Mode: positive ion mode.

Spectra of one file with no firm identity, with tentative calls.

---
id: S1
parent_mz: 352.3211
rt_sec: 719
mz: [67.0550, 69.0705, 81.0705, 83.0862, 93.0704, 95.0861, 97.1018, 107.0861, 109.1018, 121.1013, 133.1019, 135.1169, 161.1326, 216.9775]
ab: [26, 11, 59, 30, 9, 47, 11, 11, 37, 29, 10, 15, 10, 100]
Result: Tentative composition C22H42NO2+.
Fragment ions: 161.1326 C12H17+; 133.1019 C10H13+; 109.1018 C8H13+; 107.0861 C8H11+; 97.1018 C7H13+; 95.0861 C7H11+; 93.0704 C7H9+; 83.0862 C6H11+; 81.0705 C6H9+; 69.0705 C5H9+; 67.0550 C5H7+

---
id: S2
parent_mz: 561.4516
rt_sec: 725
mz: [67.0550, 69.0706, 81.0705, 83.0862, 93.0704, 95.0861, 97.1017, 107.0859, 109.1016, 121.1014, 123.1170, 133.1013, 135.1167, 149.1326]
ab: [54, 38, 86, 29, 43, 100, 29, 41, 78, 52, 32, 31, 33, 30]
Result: Tentative composition C35H61O5+.
Fragment ions: 149.1326 C11H17+; 133.1013 C10H13+; 109.1016 C8H13+; 107.0859 C8H11+; 97.1017 C7H13+; 95.0861 C7H11+; 93.0704 C7H9+; 83.0862 C6H11+; 81.0705 C6H9+; 69.0706 C5H9+; 67.0550 C5H7+

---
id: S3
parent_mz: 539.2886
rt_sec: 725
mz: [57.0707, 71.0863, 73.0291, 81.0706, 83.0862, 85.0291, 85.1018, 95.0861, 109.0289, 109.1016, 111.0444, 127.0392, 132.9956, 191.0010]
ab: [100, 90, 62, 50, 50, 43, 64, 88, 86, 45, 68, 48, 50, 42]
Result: Small ions: 111.0444 C6H7O2+, 109.1016 C8H13+, 109.0289 C6H5O2+, 95.0861 C7H11+, 85.1018 C6H13+, 85.0291 C4H5O2+, 83.0862 C6H11+, 81.0706 C6H9+, 73.0291 C3H5O2+, 71.0863 C5H11+, 57.0707 C4H9+.

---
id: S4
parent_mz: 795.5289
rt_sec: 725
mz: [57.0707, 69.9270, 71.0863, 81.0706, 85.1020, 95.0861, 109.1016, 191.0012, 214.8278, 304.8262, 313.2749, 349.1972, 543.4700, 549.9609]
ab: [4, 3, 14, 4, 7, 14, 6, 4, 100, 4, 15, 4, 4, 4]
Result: Tentative composition C41H79O12S+. Much of the strong signal is not assigned to this ion.

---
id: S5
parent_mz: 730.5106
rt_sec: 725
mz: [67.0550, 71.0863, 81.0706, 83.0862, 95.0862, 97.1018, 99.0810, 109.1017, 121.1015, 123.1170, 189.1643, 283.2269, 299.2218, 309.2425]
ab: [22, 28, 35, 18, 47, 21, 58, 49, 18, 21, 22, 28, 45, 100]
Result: C39H72NO11+; most likely C39H68O11 as [M+NH4]+. No structure assigned.
Fragment ions: 189.1643 C14H21+; 109.1017 C8H13+; 99.0810 C6H11O+; 97.1018 C7H13+; 95.0862 C7H11+; 83.0862 C6H11+; 81.0706 C6H9+; 71.0863 C5H11+; 67.0550 C5H7+

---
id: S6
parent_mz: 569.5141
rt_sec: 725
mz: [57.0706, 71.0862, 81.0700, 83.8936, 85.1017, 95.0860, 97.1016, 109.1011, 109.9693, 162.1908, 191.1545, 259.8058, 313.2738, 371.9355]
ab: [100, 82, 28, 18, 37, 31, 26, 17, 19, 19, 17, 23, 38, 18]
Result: Tentative composition C35H69O5+.
Fragment ions: 109.1011 C8H13+; 97.1016 C7H13+; 95.0860 C7H11+; 85.1017 C6H13+; 81.0700 C6H9+; 71.0862 C5H11+; 57.0706 C4H9+

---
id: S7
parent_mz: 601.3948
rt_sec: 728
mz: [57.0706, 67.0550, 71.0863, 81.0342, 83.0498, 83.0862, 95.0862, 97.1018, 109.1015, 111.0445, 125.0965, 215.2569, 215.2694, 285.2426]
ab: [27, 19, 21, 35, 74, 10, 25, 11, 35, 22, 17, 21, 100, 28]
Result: Composition C32H57O10+; not identified further.
Fragment ions: 125.0965 C8H13O+; 111.0445 C6H7O2+; 109.1015 C8H13+; 97.1018 C7H13+; 95.0862 C7H11+; 83.0862 C6H11+; 83.0498 C5H7O+; 81.0342 C5H5O+; 71.0863 C5H11+; 67.0550 C5H7+; 57.0706 C4H9+

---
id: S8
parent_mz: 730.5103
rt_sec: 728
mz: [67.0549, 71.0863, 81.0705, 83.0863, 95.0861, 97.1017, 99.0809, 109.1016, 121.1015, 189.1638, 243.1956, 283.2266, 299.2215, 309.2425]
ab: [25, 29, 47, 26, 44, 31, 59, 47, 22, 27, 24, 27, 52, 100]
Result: C39H72NO11+; most likely C39H68O11 as [M+NH4]+. No structure assigned.
Fragment ions: 109.1016 C8H13+; 99.0809 C6H11O+; 97.1017 C7H13+; 95.0861 C7H11+; 83.0863 C6H11+; 81.0705 C6H9+; 71.0863 C5H11+; 67.0549 C5H7+

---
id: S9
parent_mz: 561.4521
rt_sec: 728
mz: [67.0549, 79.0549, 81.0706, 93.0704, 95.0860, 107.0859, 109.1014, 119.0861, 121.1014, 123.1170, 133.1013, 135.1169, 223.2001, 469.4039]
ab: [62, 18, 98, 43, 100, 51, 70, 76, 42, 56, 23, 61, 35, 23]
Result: Tentative composition C35H61O5+.
Fragment ions: 133.1013 C10H13+; 119.0861 C9H11+; 109.1014 C8H13+; 107.0859 C8H11+; 95.0860 C7H11+; 93.0704 C7H9+; 81.0706 C6H9+; 79.0549 C6H7+; 67.0549 C5H7+

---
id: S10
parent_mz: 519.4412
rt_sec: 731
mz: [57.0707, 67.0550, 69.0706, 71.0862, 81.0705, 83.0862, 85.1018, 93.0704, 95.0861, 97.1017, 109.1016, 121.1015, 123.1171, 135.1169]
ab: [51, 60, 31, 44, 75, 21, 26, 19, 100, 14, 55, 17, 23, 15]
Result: Tentative composition C33H59O4+. Class: Glycerolipids.
Fragment ions: 109.1016 C8H13+; 97.1017 C7H13+; 95.0861 C7H11+; 93.0704 C7H9+; 85.1018 C6H13+; 83.0862 C6H11+; 81.0705 C6H9+; 71.0862 C5H11+; 69.0706 C5H9+; 67.0550 C5H7+; 57.0707 C4H9+

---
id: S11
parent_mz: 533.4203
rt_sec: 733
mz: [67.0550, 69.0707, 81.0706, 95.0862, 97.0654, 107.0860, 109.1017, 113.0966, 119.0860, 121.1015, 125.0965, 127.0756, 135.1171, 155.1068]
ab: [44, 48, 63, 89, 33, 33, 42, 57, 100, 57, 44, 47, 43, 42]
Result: Tentative composition C33H57O5+.
Fragment ions: 155.1068 C9H15O2+; 127.0756 C7H11O2+; 125.0965 C8H13O+; 119.0860 C9H11+; 113.0966 C7H13O+; 109.1017 C8H13+; 107.0860 C8H11+; 97.0654 C6H9O+; 95.0862 C7H11+; 81.0706 C6H9+; 69.0707 C5H9+; 67.0550 C5H7+

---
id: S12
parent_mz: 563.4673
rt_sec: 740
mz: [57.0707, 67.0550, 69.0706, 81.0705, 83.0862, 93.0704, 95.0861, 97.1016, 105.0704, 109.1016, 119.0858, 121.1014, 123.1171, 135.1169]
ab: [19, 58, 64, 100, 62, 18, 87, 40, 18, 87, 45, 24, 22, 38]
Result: Tentative composition C35H63O5+.
Fragment ions: 119.0858 C9H11+; 109.1016 C8H13+; 105.0704 C8H9+; 97.1016 C7H13+; 95.0861 C7H11+; 93.0704 C7H9+; 83.0862 C6H11+; 81.0705 C6H9+; 69.0706 C5H9+; 67.0550 C5H7+; 57.0707 C4H9+

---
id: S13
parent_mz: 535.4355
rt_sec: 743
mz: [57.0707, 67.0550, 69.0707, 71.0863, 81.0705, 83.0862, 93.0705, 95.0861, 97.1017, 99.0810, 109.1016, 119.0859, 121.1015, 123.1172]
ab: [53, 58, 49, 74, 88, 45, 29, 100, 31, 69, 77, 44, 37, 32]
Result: Tentative composition C33H59O5+. Class: Glycerolipids.
Fragment ions: 119.0859 C9H11+; 109.1016 C8H13+; 99.0810 C6H11O+; 97.1017 C7H13+; 95.0861 C7H11+; 93.0705 C7H9+; 83.0862 C6H11+; 81.0705 C6H9+; 71.0863 C5H11+; 69.0707 C5H9+; 67.0550 C5H7+; 57.0707 C4H9+

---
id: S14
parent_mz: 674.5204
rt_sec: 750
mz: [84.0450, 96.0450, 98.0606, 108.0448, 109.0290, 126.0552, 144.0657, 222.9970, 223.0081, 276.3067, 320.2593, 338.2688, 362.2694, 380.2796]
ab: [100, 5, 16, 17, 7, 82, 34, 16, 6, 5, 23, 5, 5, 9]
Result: Small ions: 126.0552 C6H8NO2+, 109.0290 C6H5O2+, 108.0448 C6H6NO+, 98.0606 C5H8NO+, 96.0450 C5H6NO+, 84.0450 C4H6NO+.

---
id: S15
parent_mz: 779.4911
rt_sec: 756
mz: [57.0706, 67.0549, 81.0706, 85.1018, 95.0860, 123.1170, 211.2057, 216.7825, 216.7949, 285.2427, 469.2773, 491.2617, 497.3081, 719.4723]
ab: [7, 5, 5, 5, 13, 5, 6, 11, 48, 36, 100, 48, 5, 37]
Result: Small ions: 95.0860 C7H11+, 85.1018 C6H13+, 57.0706 C4H9+.

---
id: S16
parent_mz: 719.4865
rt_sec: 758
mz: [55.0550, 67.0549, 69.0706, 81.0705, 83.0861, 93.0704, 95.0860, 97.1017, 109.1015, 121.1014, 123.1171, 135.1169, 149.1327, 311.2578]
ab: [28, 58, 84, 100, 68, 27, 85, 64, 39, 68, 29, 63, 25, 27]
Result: Tentative composition C38H72O10P+.
Fragment ions: 149.1327 C11H17+; 109.1015 C8H13+; 97.1017 C7H13+; 95.0860 C7H11+; 93.0704 C7H9+; 83.0861 C6H11+; 81.0705 C6H9+; 69.0706 C5H9+; 67.0549 C5H7+; 55.0550 C4H7+

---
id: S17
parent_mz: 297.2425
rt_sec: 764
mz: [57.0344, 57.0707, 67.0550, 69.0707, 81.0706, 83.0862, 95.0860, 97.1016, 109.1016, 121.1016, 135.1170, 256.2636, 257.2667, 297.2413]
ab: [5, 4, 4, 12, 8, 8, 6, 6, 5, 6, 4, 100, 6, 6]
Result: Composition C18H33O3+; not identified further. Much of the strong signal is not assigned to this ion.

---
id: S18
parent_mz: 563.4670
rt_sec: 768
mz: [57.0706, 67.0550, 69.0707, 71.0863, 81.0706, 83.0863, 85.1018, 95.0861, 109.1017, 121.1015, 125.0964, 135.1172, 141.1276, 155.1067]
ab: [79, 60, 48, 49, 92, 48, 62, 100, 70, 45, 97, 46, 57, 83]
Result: Tentative composition C35H63O5+.
Fragment ions: 155.1067 C9H15O2+; 141.1276 C9H17O+; 125.0964 C8H13O+; 109.1017 C8H13+; 95.0861 C7H11+; 85.1018 C6H13+; 83.0863 C6H11+; 81.0706 C6H9+; 71.0863 C5H11+; 69.0707 C5H9+; 67.0550 C5H7+; 57.0706 C4H9+

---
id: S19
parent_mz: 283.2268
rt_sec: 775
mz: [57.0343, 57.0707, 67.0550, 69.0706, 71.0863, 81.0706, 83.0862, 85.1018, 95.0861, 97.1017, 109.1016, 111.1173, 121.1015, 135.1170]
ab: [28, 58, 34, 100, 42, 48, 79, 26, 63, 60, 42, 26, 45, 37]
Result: Tentatively the lipid MG 14:1 (C17H32O4, [M+H-H2O]+).
Fragment ions: 111.1173 C8H15+; 109.1016 C8H13+; 97.1017 C7H13+; 95.0861 C7H11+; 85.1018 C6H13+; 83.0862 C6H11+; 81.0706 C6H9+; 71.0863 C5H11+; 69.0706 C5H9+; 67.0550 C5H7+; 57.0707 C4H9+; 57.0343 C3H5O+

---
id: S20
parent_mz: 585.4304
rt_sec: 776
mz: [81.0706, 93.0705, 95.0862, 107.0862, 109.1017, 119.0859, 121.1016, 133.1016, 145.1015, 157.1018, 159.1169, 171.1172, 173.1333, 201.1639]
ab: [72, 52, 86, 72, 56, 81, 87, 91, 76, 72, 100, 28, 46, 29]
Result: [M+H]+ of C40H56O3; probably Antheraxanthin, CC(C=CC=C(C)C=CC1=C(C)CC(O)CC1(C)C)=CC=CC=C(C)C=CC=C(C)C=CC12OC1(C)CC(O)CC2(C)C or a near isomer. Class: Prenol lipids.
Fragment ions: 173.1333 C13H17+; 171.1172 C13H15+; 159.1169 C12H15+; 157.1018 C12H13+; 145.1015 C11H13+; 133.1016 C10H13+; 119.0859 C9H11+; 109.1017 C8H13+; 107.0862 C8H11+; 95.0862 C7H11+; 93.0705 C7H9+; 81.0706 C6H9+
Chance of each structure for C40H56O3 [M+H]+: Antheraxanthin, CC(C=CC=C(C)C=CC1=C(C)CC(O)CC1(C)C)=CC=CC=C(C)C=CC=C(C)C=CC12OC1(C)CC(O)CC2(C)C 0.49; Flavoxanthin, CC(C=CC=C(C)C=CC1C(C)=CC(O)CC1(C)C)=CC=CC=C(C)C=CC=C(C)C1C=C2C(C)(C)CC(O)CC2(C)O1 0.14; CC(C=CC=C(C)C=CC1C(C)=CC(O)CC1(C)C)=CC=CC=C(C)C=CC=C(C)C=CC1(O)C(C)=CC(O)CC1(C)C 0.07; not listed 0.30

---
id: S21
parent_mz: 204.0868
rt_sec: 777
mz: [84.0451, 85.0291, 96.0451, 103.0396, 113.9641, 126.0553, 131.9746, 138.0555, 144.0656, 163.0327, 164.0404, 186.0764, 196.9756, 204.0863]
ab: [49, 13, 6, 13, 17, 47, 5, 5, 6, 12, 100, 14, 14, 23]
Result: Composition C8H14NO5+; not identified further.

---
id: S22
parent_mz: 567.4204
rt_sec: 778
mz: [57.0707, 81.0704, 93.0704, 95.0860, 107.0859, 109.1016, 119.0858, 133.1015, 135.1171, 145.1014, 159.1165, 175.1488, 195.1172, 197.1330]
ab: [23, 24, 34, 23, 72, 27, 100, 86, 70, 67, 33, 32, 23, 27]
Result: Tentative composition C40H55O2+.
Fragment ions: 197.1330 C15H17+; 195.1172 C15H15+; 175.1488 C13H19+; 145.1014 C11H13+; 133.1015 C10H13+; 119.0858 C9H11+; 109.1016 C8H13+; 107.0859 C8H11+; 95.0860 C7H11+; 93.0704 C7H9+; 81.0704 C6H9+; 57.0707 C4H9+

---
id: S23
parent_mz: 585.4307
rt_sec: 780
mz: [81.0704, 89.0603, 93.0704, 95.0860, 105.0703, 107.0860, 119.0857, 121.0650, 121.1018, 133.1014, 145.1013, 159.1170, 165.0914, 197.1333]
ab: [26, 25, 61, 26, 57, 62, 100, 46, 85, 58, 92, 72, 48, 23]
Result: [M+H]+ of C40H56O3; probably Antheraxanthin, CC(C=CC=C(C)C=CC1=C(C)CC(O)CC1(C)C)=CC=CC=C(C)C=CC=C(C)C=CC12OC1(C)CC(O)CC2(C)C or a near isomer. Class: Prenol lipids.
Fragment ions: 197.1333 C15H17+; 165.0914 C10H13O2+; 159.1170 C12H15+; 145.1013 C11H13+; 133.1014 C10H13+; 121.0650 C8H9O+; 119.0857 C9H11+; 107.0860 C8H11+; 105.0703 C8H9+; 95.0860 C7H11+; 93.0704 C7H9+; 81.0704 C6H9+
Chance of each structure for C40H56O3 [M+H]+: Antheraxanthin, CC(C=CC=C(C)C=CC1=C(C)CC(O)CC1(C)C)=CC=CC=C(C)C=CC=C(C)C=CC12OC1(C)CC(O)CC2(C)C 0.50; Flavoxanthin, CC(C=CC=C(C)C=CC1C(C)=CC(O)CC1(C)C)=CC=CC=C(C)C=CC=C(C)C1C=C2C(C)(C)CC(O)CC2(C)O1 0.14; CC(C=CC=C(C)C=CC1C(C)=CC(O)CC1(C)C)=CC=CC=C(C)C=CC=C(C)C=CC1(O)C(C)=CC(O)CC1(C)C 0.07; not listed 0.29

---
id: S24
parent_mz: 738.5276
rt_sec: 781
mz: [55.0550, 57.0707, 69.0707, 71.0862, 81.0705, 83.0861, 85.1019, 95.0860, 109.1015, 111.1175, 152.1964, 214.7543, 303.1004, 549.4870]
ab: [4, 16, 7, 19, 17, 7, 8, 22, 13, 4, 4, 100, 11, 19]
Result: Tentative composition C38H77NO10P+.

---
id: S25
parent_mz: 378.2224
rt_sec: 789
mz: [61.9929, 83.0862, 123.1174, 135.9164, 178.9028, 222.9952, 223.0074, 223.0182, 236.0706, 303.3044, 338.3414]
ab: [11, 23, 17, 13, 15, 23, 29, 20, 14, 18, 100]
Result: Small ions: 83.0862 C6H11+.

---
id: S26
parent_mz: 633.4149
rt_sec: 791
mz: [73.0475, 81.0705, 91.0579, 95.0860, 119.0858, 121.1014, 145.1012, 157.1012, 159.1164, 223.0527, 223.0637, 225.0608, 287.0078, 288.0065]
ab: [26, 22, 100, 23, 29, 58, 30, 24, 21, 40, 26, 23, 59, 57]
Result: Tentative composition C40H57O6+.

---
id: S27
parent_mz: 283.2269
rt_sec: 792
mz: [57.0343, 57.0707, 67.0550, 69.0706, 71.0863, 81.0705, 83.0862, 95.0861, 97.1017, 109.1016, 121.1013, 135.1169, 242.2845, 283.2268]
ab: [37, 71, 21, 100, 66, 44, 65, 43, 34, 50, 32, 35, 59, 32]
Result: Tentative composition C17H31O3+. The call may need more than this one scan.
Fragment ions: 283.2268 precursor; 109.1016 C8H13+; 97.1017 C7H13+; 95.0861 C7H11+; 83.0862 C6H11+; 81.0705 C6H9+; 71.0863 C5H11+; 69.0706 C5H9+; 67.0550 C5H7+; 57.0707 C4H9+; 57.0343 C3H5O+

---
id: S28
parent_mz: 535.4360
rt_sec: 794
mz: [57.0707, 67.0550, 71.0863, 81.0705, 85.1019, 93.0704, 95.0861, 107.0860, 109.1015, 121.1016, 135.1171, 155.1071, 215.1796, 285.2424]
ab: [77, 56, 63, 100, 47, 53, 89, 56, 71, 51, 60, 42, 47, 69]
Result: C33H59O5+; most likely C33H58O5 as [M+H]+. No structure assigned. Class: Glycerolipids.
Fragment ions: 155.1071 C9H15O2+; 109.1015 C8H13+; 107.0860 C8H11+; 95.0861 C7H11+; 93.0704 C7H9+; 85.1019 C6H13+; 81.0705 C6H9+; 71.0863 C5H11+; 67.0550 C5H7+; 57.0707 C4H9+

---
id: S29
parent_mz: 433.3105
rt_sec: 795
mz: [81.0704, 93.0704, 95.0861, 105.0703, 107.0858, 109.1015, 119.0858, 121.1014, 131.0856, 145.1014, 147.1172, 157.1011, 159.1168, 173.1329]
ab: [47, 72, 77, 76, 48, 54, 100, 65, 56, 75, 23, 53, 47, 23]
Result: Tentative composition C30H41O2+.
Fragment ions: 173.1329 C13H17+; 159.1168 C12H15+; 157.1011 C12H13+; 147.1172 C11H15+; 145.1014 C11H13+; 131.0856 C10H11+; 119.0858 C9H11+; 109.1015 C8H13+; 107.0858 C8H11+; 105.0703 C8H9+; 95.0861 C7H11+; 93.0704 C7H9+; 81.0704 C6H9+
